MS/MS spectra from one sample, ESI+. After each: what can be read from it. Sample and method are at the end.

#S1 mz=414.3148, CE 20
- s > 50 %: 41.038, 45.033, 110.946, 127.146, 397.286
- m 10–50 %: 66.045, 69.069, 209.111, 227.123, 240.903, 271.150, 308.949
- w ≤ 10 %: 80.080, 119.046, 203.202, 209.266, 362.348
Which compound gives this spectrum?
Neutral losses: NH3 to 397.286. Small ions: 127.146 C9H19+, 69.069 C5H9+, 45.033 C2H5O+, 41.038 C3H5+. Eluted at 1441 s.

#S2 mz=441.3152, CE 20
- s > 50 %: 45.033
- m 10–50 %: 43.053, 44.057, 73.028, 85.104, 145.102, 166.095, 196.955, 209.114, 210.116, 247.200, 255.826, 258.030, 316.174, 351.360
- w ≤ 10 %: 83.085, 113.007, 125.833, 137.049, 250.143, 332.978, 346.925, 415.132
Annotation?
Small ions: 73.028 C3H5O2+, 45.033 C2H5O+, 43.053 C3H7+. Eluted at 1441 s.

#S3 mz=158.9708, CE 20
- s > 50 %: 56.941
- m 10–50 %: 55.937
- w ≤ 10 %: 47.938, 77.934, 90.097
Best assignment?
Likely inorganic or metal-containing ion. (p = 0.65). Eluted at 1441 s.

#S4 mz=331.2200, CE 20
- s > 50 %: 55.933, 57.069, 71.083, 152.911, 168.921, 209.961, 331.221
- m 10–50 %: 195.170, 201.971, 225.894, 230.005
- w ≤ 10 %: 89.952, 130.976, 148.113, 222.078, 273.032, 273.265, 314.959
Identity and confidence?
Small ions: 71.083 C5H11+, 57.069 C4H9+. Eluted at 1439 s.

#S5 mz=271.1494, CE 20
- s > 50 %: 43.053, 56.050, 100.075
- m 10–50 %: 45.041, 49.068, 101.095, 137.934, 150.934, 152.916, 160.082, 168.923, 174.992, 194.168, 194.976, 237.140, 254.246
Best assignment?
Small ions: 56.050 C3H6N+, 43.053 C3H7+. Eluted at 1439 s.

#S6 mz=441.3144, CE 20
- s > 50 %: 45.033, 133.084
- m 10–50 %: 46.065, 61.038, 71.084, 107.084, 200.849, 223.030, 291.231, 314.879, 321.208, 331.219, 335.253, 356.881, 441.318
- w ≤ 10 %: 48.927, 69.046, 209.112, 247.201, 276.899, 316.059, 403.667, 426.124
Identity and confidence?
Small ions: 71.084 C5H11+, 46.065 C2H8N+, 45.033 C2H5O+. Eluted at 1442 s.

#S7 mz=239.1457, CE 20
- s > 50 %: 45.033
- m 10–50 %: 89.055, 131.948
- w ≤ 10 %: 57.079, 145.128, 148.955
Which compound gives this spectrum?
Likely formula C10H22O6 ([M+H]+, ion C10H23O6+). This scan alone may not settle the call. (p = 0.92). Eluted at 1439 s.
Chance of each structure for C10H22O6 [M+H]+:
pentaethylene glycol, OCCOCCOCCOCCOCCO: 0.46
something else: 0.54

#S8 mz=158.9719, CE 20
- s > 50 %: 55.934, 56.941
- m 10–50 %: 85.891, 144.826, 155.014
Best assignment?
Likely inorganic or metal-containing ion. (p = 0.65). Eluted at 1441 s.

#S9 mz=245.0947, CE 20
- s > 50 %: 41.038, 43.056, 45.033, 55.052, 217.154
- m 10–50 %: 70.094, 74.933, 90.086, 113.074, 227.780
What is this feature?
Small ions: 45.033 C2H5O+, 43.056 C3H7+, 41.038 C3H5+. The spectrum may be mixed. Eluted at 1440 s.

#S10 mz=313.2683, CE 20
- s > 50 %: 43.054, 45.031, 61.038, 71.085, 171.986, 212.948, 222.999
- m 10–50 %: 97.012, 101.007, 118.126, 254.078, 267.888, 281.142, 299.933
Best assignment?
Small ions: 71.085 C5H11+, 45.031 C2H5O+, 43.054 C3H7+. Eluted at 1442 s.

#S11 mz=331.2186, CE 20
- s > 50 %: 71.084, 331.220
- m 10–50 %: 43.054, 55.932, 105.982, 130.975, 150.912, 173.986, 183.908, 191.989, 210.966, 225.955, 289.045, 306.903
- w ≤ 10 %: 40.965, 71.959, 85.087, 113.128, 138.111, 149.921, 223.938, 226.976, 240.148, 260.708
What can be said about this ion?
Small ions: 71.084 C5H11+, 43.054 C3H7+. Eluted at 1439 s.

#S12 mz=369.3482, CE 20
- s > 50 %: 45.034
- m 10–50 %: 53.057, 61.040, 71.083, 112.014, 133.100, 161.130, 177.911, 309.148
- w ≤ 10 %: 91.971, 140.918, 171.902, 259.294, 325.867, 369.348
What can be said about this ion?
Formula candidates: C22H45N2O2+, score 0.15. Small ions: 71.083 C5H11+, 45.034 C2H5O+. Eluted at 1439 s.

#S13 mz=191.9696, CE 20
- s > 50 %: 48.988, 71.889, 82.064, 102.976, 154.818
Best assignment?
Likely inorganic or metal-containing ion. (p = 0.65). Eluted at 1441 s.

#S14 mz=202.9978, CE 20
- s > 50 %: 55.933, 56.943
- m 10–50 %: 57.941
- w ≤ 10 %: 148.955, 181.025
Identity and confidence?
Likely inorganic or metal-containing ion. (p = 0.80). Eluted at 1441 s.

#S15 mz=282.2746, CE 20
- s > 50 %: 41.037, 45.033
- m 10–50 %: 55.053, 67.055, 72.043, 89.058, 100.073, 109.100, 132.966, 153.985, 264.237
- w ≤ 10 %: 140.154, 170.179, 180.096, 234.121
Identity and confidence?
Tentative composition C18H36NO+. This scan alone may not settle the call. (p = 0.73) The spectrum may be mixed. Eluted at 1440 s.

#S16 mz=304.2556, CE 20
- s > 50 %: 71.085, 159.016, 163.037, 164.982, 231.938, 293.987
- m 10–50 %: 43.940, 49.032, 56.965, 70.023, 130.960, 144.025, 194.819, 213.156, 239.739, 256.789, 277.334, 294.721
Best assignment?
Tentative composition C18H35NNaO+. This ion alone may not settle the call. Much of the strong signal is not assigned to this ion. Eluted at 1441 s.

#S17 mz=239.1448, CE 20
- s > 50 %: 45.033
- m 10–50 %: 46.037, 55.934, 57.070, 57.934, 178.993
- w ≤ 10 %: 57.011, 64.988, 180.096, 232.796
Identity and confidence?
Likely formula C10H22O6 ([M+H]+, ion C10H23O6+). This scan alone may not settle the call. (p = 0.92) The spectrum may be mixed. Eluted at 1439 s.
Chance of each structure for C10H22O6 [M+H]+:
pentaethylene glycol, OCCOCCOCCOCCOCCO: 0.46
something else: 0.54

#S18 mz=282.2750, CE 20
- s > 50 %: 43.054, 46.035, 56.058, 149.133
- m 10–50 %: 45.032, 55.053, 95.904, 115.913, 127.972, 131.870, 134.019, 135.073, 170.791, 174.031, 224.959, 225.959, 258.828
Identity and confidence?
Tentative composition C18H36NO+. This scan alone may not settle the call. Much of the strong signal is not assigned to this ion. Eluted at 1439 s.

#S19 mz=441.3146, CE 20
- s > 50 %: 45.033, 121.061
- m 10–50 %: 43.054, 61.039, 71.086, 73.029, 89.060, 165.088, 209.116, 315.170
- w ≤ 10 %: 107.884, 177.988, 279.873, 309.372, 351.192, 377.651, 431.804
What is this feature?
Small ions: 89.060 C4H9O2+, 73.029 C3H5O2+, 71.086 C5H11+, 45.033 C2H5O+, 43.054 C3H7+. Commonly read as 89.060 (polyethylene glycol unit), though other structures fit. Eluted at 1440 s.

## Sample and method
Organism or sample type: Homo sapiens
Mass spectrometer: Bruker TIMS tof MS
Study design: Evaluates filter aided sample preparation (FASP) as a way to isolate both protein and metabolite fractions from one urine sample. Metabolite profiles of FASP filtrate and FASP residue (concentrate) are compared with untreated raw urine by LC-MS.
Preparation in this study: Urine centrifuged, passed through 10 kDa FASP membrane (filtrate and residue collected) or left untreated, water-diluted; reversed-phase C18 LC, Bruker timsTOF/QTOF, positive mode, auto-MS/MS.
Material: urine
Extract: FASP filtrate
Sample metadata: factor: Metabolite peak Area; sample source: Urine
Study: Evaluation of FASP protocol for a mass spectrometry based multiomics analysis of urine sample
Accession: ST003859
